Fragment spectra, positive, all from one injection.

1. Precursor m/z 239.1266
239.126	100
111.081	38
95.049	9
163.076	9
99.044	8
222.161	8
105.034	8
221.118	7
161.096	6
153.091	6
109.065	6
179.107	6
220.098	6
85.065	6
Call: Small ions: 111.081 C7H11O+, 109.065 C7H9O+, 99.044 C5H7O2+, 95.049 C6H7O+, 85.065 C5H9O+. Formula: undetermined. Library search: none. It comes off at 1.9 min.

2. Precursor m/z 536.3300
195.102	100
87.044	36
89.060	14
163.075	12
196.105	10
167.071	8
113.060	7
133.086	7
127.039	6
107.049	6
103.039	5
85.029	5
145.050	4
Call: Likely formula C22H46O13 ([M+NH4]+, ion C22H50NO13+). A better scan would help confirm this. Estimated probability 0.74. It comes off at 1.9 min.
Assigned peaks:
  85.029 C4H5O2+
  87.044 C4H7O2+
  89.060 C4H9O2+
  103.039 C4H7O3+
  107.049 C7H7O+
  113.060 C6H9O2+
  127.039 C6H7O3+
  133.086 C6H13O3+
  145.050 C6H9O4+
  163.075 C10H11O2+
  167.071 C9H11O3+
  195.102 C11H15O3+

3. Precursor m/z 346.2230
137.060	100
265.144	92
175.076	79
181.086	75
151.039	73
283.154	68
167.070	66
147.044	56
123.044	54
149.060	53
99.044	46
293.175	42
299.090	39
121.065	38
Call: Likely formula C17H28O6 ([M+NH4]+, ion C17H32NO6+). Estimated probability 0.78. It comes off at 1.9 min.
Assigned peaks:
  99.044 C5H7O2+
  121.065 C8H9O+
  123.044 C7H7O2+
  137.060 C8H9O2+
  147.044 C9H7O2+ loss of C8H25NO4
  149.060 C9H9O2+ loss of C8H23NO4
  151.039 C8H7O3+ loss of C9H25NO3
  167.070 C9H11O3+ loss of C8H21NO3
  175.076 C11H11O2+ loss of C6H21NO4
  181.086 C10H13O3+ loss of C7H19NO3
  265.144 C15H21O4+ loss of C2H11NO2
  283.154 C15H23O5+ loss of C2H9NO
  293.175 C17H25O4+ loss of 2 H2O + NH3

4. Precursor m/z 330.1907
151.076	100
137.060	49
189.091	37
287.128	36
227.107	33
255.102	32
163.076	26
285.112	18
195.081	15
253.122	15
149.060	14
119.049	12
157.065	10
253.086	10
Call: Likely formula C16H24O6 ([M+NH4]+, ion C16H28NO6+). Estimated probability 0.76. It comes off at 1.9 min.
Assigned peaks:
  119.049 C8H7O+
  137.060 C8H9O2+ loss of C8H19NO4
  149.060 C9H9O2+ loss of C7H19NO4
  151.076 C9H11O2+ loss of C7H17NO4
  157.065 C11H9O+ loss of C5H19NO5
  163.076 C10H11O2+ loss of C6H17NO4
  227.107 C15H15O2+ loss of CH13NO4

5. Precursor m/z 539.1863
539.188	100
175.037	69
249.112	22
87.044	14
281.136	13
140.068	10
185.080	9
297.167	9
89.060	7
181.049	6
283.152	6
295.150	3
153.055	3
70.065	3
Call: Small ions: 89.060 C4H9O2+, 87.044 C4H7O2+. Formula: undetermined. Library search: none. It comes off at 1.9 min.

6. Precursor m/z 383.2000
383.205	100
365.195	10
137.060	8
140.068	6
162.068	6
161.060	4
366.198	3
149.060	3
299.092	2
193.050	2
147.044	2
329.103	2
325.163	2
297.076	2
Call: Formula: undetermined. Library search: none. It comes off at 1.9 min.

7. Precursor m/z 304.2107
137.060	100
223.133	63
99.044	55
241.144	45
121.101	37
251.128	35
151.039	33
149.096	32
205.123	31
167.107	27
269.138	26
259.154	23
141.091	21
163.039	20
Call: Mass differences fit C2H7N to 259.154. Small ions: 121.101 C9H13+. Ranked ion formulas (unconfirmed): C15H30NO5+ (90% of fragment height). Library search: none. It comes off at 1.9 min.

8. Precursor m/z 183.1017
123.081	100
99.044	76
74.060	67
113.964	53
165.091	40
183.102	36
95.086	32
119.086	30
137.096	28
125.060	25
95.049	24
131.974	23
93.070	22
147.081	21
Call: Likely formula C10H14O3 ([M+H]+, ion C10H15O3+). Estimated probability 0.89. It comes off at 1.9 min.
Assigned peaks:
  93.070 C7H9+ loss of C3H6O3
  95.049 C6H7O+ loss of C4H8O2
  95.086 C7H11+ loss of C3H4O3
  99.044 C5H7O2+ loss of C5H8O
  119.086 C9H11+ loss of CH2O2 + H2O
  123.081 C8H11O+ loss of C2H4O2
  125.060 C7H9O2+ loss of C3H6O
  137.096 C9H13O+ loss of CH2O2
  147.081 C10H11O+ loss of 2 H2O
  165.091 C10H13O2+ loss of H2O
  183.102 C10H15O3+ precursor

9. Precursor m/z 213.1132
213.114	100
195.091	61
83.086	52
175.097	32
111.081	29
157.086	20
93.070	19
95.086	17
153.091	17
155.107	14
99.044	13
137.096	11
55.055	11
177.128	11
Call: Tentative composition C11H17O4+. Estimated probability 0.88. It comes off at 1.9 min.
Assigned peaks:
  55.055 C4H7+ loss of C7H10O4
  83.086 C6H11+ loss of C5H6O4
  93.070 C7H9+ loss of C4H8O4
  95.086 C7H11+ loss of C4H6O4
  99.044 C5H7O2+ loss of C6H10O2
  111.081 C7H11O+ loss of C4H6O3
  137.096 C9H13O+ loss of C2H4O3
  153.091 C9H13O2+ loss of C2H4O2
  155.107 C9H15O2+ loss of C2H2O2
  157.086 C8H13O3+ loss of C3H4O
  175.097 C8H15O4+ loss of C3H2
  213.114 C11H17O4+ precursor

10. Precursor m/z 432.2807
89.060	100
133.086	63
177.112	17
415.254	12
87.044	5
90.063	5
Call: [M+NH4]+ of C18H38O10, probably Nonaethylene glycol, OCCOCCOCCOCCOCCOCCOCCOCCOCCO. Likely class: Organooxygen compounds. Estimated probability 0.88. It comes off at 1.9 min.
Assigned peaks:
  87.044 C4H7O2+
  89.060 C4H9O2+
  133.086 C6H13O3+
  177.112 C8H17O4+
  415.254 C18H39O10+ loss of NH3
Structure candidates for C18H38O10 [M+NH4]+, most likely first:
  Nonaethylene glycol, OCCOCCOCCOCCOCCOCCOCCOCCOCCO 0.88
  none of these 0.12

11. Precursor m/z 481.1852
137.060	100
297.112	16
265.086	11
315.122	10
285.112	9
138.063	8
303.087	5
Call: Tentative composition C27H29O8+. Estimated probability 0.86. It comes off at 1.9 min.
Assigned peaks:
  137.060 C8H9O2+
  265.086 C17H13O3+
  285.112 C17H17O4+ loss of C10H12O4
  297.112 C18H17O4+ loss of C9H12O4
  303.087 C16H15O6+ loss of C11H14O2
  315.122 C18H19O5+ loss of C9H10O3

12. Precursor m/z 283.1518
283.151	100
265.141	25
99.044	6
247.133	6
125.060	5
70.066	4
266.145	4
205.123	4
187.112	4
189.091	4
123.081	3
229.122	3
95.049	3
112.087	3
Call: Mass differences fit H2O to 265.141. Small ions: 99.044 C5H7O2+, 70.066 C4H8N+. Often a marker: 70.066 (proline immonium); isomers are possible. Formula: undetermined. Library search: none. It comes off at 1.9 min.

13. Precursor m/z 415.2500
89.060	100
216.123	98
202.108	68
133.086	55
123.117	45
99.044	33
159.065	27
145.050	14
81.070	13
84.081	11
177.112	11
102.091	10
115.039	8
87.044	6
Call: Small ions: 123.117 C9H15+, 115.039 C5H7O3+, 89.060 C4H9O2+, 87.044 C4H7O2+, 84.081 C5H10N+, 81.070 C6H9+. Often a marker: 89.060 (polyethylene glycol unit); isomers are possible. Formula: undetermined. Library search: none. It comes off at 1.9 min.

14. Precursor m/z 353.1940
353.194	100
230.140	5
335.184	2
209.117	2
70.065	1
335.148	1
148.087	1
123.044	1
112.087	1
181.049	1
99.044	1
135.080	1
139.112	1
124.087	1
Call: Mass differences fit H2O to 335.184. Ranked ion formulas (unconfirmed): C15H25N6O4+ (95% of fragment height). The first would be C15H24N6O4 as [M+H]+. If C15H25N6O4+: peaks explained: 335.184 C15H23N6O3+, 181.049 C9H9O4+, 148.087 C8H10N3+, 139.112 C9H15O+, 135.080 C9H11O+, 124.087 C6H10N3+, 123.044 C7H7O2+, 112.087 C5H10N3+, 99.044 C5H7O2+, 70.065 C4H8N+. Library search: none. It comes off at 1.9 min.

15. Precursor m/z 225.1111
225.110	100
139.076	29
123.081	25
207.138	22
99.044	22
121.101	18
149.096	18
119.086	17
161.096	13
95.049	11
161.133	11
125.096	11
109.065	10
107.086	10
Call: Small ions: 149.096 C10H13O+, 125.096 C8H13O+, 123.081 C8H11O+, 121.101 C9H13+, 119.086 C9H11+, 109.065 C7H9O+, 107.086 C8H11+, 99.044 C5H7O2+. Formula: undetermined. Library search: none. It comes off at 1.9 min.

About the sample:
Sample origin: Homo sapiens
Acquired on: Q Exactive
Time: day 0
Extract: ethanol-water (9:1)
Method: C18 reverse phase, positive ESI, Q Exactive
Material: arm skin swab
